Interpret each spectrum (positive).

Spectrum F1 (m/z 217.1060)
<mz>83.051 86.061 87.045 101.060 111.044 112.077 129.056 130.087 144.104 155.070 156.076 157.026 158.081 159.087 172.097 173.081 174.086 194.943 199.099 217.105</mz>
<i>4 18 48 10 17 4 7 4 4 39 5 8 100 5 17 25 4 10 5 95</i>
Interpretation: Small ions: 101.060 C5H9O2+, 87.045 C4H7O2+, 86.061 C4H8NO+. Eluted at 210 s.

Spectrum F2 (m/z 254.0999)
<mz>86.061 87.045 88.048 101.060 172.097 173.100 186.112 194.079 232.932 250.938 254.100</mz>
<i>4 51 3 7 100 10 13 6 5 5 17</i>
<ann>"" "C4H7O2+ loss of C6H10NNaO3" "" "C5H9O2+ loss of C5H8NNaO3" "C8H14NO3+ loss of C2H3NaO2" "" "C9H16NO3+ loss of CHNaO2" "C8H13NNaO3+ loss of C2H4O2" "" "" "C10H17NNaO5+ (precursor)"</ann>
Interpretation: Tentatively 2-[acetyl(2-acetyloxyethyl)amino]ethyl acetate, CC(=O)OCCN(CCOC(C)=O)C(C)=O (C10H17NO5, [M+Na]+). Class: Carboxylic acids and derivatives. Eluted at 209 s.
Chance of each structure for C10H17NO5 [M+Na]+: 2-[acetyl(2-acetyloxyethyl)amino]ethyl acetate, CC(=O)OCCN(CCOC(C)=O)C(C)=O (64%); something else (36%)

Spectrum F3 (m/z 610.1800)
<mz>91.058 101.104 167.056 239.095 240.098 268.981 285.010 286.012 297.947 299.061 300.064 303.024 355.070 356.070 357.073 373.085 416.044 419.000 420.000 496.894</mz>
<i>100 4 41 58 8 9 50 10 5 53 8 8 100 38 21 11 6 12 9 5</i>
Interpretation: Likely siloxane background ion. Eluted at 207 s.

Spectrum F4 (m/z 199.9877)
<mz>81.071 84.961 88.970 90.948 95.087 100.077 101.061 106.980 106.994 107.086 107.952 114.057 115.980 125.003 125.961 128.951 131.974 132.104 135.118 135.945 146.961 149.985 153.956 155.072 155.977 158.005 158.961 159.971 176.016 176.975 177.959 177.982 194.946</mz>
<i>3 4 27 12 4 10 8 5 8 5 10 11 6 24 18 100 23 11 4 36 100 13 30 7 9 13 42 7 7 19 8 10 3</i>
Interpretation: Likely inorganic or metal-containing ion. Eluted at 210 s.

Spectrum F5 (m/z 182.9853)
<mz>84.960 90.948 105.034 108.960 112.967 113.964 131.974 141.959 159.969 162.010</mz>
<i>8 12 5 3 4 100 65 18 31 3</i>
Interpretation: Likely inorganic or metal-containing ion. Eluted at 211 s.

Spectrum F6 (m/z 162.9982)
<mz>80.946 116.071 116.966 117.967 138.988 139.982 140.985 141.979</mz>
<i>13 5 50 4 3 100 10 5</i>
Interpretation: Likely inorganic or metal-containing ion. Eluted at 210 s.

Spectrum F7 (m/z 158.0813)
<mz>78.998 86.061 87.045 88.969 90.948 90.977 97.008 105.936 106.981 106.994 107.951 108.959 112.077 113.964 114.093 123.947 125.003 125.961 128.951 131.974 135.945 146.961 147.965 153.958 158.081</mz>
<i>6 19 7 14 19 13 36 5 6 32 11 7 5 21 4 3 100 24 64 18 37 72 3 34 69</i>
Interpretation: Composition C7H12NO3+; not identified further. Another ion of the same compound would help confirm this. Some main peaks are unassigned, so the spectrum may be mixed. Eluted at 207 s.

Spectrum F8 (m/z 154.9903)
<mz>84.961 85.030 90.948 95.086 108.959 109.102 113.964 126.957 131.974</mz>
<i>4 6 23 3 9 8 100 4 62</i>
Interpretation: Likely iron adduct ion: FeC4H7N2O+. Eluted at 211 s.

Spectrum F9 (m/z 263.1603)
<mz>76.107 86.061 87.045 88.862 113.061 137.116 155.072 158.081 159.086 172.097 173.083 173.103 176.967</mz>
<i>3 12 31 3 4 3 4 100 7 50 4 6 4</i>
<ann>"" "C4H8NO+ loss of C7H15NO4" "C4H7O2+ loss of C7H16N2O3" "" "C6H9O2+ loss of C5H14N2O3" "" "" "C7H12NO3+ loss of C4H11NO2" "" "C8H14NO3+ loss of C3H9NO2" "" "" ""</ann>
Interpretation: Tentative composition C11H23N2O5+. Eluted at 211 s.
Chance of each structure: NCCOCCOCCNC(=O)CCCC(=O)O as [M+H]+ (6%); 2-(butanoylamino)-5-ethoxy-5-oxopentanoic acid, CCCC(=O)NC(CCC(=O)OCC)C(=O)O as [M+NH4]+ (6%); something else (88%)

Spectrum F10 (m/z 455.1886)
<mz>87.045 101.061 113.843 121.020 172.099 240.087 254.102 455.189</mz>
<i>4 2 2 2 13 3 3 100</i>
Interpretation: Composition C20H32NaO10+; not identified further. Another ion of the same compound would help confirm this. Eluted at 208 s.

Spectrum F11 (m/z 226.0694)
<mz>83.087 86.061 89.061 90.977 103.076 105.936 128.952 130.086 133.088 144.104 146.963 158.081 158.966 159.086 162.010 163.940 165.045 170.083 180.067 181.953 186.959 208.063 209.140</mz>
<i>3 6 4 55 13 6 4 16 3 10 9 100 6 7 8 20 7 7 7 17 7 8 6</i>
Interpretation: Tentative composition C10H12NO5+. Eluted at 207 s.

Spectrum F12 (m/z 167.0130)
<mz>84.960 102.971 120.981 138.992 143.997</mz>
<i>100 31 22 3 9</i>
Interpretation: Likely inorganic or metal-containing ion. Eluted at 212 s.

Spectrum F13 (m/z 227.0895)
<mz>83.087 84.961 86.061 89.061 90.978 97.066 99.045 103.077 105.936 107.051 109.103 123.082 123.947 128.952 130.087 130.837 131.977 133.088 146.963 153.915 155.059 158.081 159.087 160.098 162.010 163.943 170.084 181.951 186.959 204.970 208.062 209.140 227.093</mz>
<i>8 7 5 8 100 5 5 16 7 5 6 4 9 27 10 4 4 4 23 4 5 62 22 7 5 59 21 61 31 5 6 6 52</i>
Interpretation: Small ions: 160.098 C7H14NO3+, 83.087 C6H11+. Eluted at 209 s.

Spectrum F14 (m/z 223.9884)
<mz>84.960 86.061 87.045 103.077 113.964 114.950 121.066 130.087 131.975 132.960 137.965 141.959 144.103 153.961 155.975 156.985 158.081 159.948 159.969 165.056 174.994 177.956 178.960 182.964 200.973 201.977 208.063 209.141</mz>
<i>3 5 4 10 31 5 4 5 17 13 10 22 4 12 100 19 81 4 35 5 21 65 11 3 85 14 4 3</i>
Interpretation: Likely inorganic or metal-containing ion. Eluted at 208 s.

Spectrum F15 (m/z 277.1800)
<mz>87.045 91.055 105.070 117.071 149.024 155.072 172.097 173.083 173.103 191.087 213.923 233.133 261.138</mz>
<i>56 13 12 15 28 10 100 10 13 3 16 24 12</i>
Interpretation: Tentative composition C17H25O3+. This scan alone may not settle the call. Some main peaks are unassigned, so the spectrum may be mixed. Eluted at 210 s.

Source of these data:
MS platform: Q-Exactive
Study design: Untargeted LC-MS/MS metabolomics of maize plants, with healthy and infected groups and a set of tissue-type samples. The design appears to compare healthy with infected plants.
Run type: blank
Method: Q-Exactive LC-MS/MS
Dataset: 3D-Maize I
MassIVE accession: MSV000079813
